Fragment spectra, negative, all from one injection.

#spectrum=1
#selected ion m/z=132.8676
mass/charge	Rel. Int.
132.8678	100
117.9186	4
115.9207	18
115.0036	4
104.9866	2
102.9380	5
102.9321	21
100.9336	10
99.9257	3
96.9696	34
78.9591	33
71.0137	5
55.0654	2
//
No confident match or formula. Retention time: 341 s. CE 60.

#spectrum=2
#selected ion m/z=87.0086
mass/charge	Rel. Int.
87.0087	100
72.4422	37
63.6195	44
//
Ion formula probably C3H3O3-. Possibly formed in the source. Retention time: 314 s. CE 60.

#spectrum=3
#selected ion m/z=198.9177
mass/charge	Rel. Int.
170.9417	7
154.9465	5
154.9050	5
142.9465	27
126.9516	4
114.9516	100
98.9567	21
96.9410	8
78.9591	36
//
Likely inorganic or metal-containing ion. The spectrum may be mixed. Retention time: 297 s. CE 60.

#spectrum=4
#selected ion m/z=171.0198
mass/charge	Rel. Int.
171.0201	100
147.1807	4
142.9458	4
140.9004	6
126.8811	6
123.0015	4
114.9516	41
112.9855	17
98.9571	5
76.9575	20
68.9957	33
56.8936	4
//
Composition C9H3N2O2-; not identified further. Possibly formed in the source. Some main peaks are unassigned, so the spectrum may be mixed. The spectrum may be mixed. Retention time: 315 s. CE 60.

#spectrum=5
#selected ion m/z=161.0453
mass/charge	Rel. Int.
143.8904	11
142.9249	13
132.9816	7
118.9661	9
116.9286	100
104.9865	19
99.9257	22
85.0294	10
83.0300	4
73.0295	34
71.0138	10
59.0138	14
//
Likely inorganic or metal-containing ion. The spectrum may be mixed. Retention time: 301 s. CE 60.

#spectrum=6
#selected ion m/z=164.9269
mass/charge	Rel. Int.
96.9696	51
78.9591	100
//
Likely inorganic or metal-containing ion. The spectrum may be mixed. Retention time: 344 s. CE 60.

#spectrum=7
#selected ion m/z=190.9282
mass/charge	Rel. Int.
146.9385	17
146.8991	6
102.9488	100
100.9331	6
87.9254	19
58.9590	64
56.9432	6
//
Likely inorganic or metal-containing ion. Retention time: 345 s. CE 60.

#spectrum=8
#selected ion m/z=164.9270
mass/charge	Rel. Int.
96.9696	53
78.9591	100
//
Likely inorganic or metal-containing ion. The spectrum may be mixed. Retention time: 296 s. CE 60.

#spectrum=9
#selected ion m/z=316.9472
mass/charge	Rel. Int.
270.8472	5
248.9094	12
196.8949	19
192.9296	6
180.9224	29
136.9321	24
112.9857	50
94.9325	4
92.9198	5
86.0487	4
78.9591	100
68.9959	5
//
Likely inorganic or metal-containing ion. Retention time: 313 s. CE 60.

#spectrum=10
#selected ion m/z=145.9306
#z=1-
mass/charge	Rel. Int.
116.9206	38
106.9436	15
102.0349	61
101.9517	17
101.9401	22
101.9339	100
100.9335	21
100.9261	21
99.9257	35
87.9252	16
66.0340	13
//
Likely inorganic or metal-containing ion. Retention time: 328 s. CE 60.

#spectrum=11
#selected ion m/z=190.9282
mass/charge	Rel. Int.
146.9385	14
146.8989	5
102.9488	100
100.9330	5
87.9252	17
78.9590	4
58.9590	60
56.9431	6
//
Likely inorganic or metal-containing ion. Retention time: 299 s. CE 60.

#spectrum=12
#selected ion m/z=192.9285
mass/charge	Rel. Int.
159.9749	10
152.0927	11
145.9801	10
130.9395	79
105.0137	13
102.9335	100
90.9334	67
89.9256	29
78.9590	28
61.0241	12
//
Likely inorganic or metal-containing ion. Retention time: 353 s. CE 60.

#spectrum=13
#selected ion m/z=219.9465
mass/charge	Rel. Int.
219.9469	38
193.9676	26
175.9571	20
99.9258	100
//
Likely inorganic or metal-containing ion. Retention time: 355 s. CE 60.

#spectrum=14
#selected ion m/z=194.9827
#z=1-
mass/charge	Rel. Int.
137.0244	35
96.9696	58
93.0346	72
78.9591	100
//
Likely inorganic or metal-containing ion. The spectrum may be mixed. Retention time: 357 s. CE 60.

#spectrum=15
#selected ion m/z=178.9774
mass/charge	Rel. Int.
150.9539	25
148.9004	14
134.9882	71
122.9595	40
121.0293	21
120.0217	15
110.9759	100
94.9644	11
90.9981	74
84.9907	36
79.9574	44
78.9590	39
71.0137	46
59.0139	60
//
Mass differences fit CO2 to 134.9882. Retention time: 342 s. CE 60.

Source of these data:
MS platform: Thermo Q Exactive Orbitrap
Study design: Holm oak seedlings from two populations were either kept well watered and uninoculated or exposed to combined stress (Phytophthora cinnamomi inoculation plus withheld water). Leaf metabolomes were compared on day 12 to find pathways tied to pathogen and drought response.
Material: salicylic acid, abscisic acid, jasmonic acid, hydroxytyrosol mix
Run type: standard
Method: negative mode
Sample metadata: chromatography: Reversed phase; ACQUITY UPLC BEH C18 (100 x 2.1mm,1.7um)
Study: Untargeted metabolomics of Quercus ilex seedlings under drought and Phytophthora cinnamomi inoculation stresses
